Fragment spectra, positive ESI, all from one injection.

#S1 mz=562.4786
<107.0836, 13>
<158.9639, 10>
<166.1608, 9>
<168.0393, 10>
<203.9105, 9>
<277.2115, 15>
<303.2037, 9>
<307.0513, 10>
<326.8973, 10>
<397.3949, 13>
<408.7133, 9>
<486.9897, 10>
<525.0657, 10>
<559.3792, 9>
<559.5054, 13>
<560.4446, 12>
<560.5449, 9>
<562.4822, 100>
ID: The ion is C33H65NNaO4+. Another ion of the same compound would help confirm this. Elutes at 584 s.

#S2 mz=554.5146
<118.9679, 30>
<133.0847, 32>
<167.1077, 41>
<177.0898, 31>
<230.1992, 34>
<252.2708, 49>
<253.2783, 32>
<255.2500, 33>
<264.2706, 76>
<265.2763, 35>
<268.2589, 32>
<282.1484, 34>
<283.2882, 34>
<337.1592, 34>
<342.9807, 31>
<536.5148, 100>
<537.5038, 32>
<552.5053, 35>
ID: Ion formula probably C34H68NO4+. Some main peaks are unassigned, so the spectrum may be mixed. Elutes at 584 s.

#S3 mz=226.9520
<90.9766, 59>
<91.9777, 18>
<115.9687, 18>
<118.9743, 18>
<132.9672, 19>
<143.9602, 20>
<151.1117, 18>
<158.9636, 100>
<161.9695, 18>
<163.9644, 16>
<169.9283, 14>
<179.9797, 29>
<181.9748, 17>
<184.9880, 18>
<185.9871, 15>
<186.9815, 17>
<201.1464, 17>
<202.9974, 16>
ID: Likely inorganic or metal-containing ion. A better scan would help confirm this. Elutes at 586 s.

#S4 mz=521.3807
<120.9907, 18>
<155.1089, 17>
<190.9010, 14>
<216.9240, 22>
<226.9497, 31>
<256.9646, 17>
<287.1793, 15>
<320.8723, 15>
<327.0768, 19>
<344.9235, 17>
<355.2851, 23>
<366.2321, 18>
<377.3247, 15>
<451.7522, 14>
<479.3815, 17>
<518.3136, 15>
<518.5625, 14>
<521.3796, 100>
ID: Ion formula probably C29H54NaO6+. Another ion of the same compound would help confirm this. Some main peaks are unassigned, so the spectrum may be mixed. Elutes at 588 s.

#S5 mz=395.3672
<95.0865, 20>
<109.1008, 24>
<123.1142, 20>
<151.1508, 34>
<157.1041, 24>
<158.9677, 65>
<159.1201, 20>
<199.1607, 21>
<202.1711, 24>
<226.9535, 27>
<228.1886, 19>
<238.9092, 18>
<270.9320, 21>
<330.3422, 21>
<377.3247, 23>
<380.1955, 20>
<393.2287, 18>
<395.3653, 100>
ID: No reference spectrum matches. No confident formula. By mass alone: 109.1008 C8H13+, 95.0865 C7H11+. Elutes at 588 s.

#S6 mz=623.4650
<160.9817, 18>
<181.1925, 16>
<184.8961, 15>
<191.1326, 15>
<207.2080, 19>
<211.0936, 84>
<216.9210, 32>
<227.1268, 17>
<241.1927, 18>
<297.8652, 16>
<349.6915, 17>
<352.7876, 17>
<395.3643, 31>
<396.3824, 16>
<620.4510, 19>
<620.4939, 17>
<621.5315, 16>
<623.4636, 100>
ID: Ion formula probably C38H64NaO5+. Another ion of the same compound would help confirm this. Some main peaks are unassigned, so the spectrum may be mixed. Elutes at 589 s.

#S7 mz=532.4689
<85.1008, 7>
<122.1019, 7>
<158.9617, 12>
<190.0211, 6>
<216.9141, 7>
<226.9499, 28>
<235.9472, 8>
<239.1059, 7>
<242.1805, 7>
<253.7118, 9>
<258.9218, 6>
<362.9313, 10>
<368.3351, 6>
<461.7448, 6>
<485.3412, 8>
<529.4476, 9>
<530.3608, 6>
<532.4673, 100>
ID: The ion is C32H63NNaO3+. Another ion of the same compound would help confirm this. Elutes at 590 s.

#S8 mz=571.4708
<125.0344, 9>
<131.1084, 8>
<165.1297, 5>
<179.1142, 6>
<185.1369, 6>
<190.1611, 6>
<200.9521, 7>
<201.1325, 5>
<215.0941, 7>
<240.9110, 6>
<261.1597, 7>
<305.9516, 7>
<327.2066, 6>
<411.3626, 100> = C29H47O+ (loss of C8H16O3)
<412.3683, 41>
<413.3692, 11>
<537.4741, 7>
<571.4736, 6> = precursor
ID: Ion formula probably C37H63O4+. A better scan would help confirm this. Elutes at 591 s.

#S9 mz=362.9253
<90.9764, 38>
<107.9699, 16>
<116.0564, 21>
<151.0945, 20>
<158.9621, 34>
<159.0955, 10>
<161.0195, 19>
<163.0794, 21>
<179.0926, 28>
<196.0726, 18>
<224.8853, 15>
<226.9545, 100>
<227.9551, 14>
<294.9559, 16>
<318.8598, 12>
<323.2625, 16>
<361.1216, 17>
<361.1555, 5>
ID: Likely inorganic or metal-containing ion. A better scan would help confirm this. Elutes at 595 s.

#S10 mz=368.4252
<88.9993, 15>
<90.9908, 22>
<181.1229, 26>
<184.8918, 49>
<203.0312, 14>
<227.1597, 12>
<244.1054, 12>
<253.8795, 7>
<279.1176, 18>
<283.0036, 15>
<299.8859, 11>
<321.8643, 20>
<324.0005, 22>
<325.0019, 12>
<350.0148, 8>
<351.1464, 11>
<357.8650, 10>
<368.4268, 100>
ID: Ion formula probably C25H54N+. A better scan would help confirm this. Some main peaks are unassigned, so the spectrum may be mixed. Elutes at 595 s.

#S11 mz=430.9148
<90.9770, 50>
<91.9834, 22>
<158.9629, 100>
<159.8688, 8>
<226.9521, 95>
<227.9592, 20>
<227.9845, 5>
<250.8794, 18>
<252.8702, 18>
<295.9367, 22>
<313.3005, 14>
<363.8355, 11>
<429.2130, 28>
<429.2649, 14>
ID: Likely inorganic or metal-containing ion. Elutes at 596 s.

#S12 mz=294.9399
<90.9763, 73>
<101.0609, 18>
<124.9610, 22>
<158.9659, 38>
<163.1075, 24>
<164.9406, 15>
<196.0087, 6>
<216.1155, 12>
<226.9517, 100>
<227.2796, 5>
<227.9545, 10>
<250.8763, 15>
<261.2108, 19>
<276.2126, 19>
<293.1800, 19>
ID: Likely inorganic or metal-containing ion. Elutes at 596 s.

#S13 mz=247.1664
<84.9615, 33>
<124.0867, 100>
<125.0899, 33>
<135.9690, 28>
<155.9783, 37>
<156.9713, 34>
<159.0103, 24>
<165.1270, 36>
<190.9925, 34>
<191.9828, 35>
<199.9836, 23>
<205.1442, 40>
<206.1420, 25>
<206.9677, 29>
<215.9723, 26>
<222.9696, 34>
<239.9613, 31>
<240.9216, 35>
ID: Ion formula probably C12H19N6+. A better scan would help confirm this. Some main peaks are unassigned, so the spectrum may be mixed. Elutes at 598 s.

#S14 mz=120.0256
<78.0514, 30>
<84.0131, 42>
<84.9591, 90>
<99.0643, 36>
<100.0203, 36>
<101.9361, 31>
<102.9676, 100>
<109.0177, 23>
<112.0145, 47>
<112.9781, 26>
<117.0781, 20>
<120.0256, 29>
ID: Likely inorganic or metal-containing ion. A better scan would help confirm this. Elutes at 599 s.

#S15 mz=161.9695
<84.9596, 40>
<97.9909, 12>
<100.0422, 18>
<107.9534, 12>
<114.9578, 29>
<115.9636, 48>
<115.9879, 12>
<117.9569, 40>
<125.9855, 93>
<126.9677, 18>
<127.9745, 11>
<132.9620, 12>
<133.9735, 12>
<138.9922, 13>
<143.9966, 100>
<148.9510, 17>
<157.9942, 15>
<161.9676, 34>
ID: Likely inorganic or metal-containing ion. Elutes at 600 s.

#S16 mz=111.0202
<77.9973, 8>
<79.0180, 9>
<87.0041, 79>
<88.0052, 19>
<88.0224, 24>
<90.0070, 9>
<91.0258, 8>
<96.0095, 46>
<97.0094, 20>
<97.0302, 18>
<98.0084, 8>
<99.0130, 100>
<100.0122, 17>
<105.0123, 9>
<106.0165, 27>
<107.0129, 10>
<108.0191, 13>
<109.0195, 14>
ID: Ion formula probably C2H8O3P+. A better scan would help confirm this. Some main peaks are unassigned, so the spectrum may be mixed. Elutes at 600 s.

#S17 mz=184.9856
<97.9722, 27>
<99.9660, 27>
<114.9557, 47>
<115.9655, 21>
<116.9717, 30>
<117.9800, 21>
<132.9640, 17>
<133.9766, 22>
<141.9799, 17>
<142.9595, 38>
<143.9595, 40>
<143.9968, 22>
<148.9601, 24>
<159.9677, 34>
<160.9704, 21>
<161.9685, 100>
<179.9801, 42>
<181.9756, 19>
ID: Likely inorganic or metal-containing ion. A better scan would help confirm this. Elutes at 600 s.

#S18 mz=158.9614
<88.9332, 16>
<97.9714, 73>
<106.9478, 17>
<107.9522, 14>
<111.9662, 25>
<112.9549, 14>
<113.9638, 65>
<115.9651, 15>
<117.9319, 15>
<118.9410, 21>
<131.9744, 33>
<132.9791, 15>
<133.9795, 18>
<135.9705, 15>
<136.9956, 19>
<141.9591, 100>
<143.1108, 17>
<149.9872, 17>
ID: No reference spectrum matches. No confident formula. Losses from the precursor: CH2O2 to 112.9549. Elutes at 601 s.

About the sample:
Study organism: Homo sapiens
Mass spectrometer: maXis
Preparation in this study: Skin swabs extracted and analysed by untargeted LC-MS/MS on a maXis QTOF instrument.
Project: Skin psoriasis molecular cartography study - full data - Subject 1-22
Tags: Skin, Psoriasis
Repository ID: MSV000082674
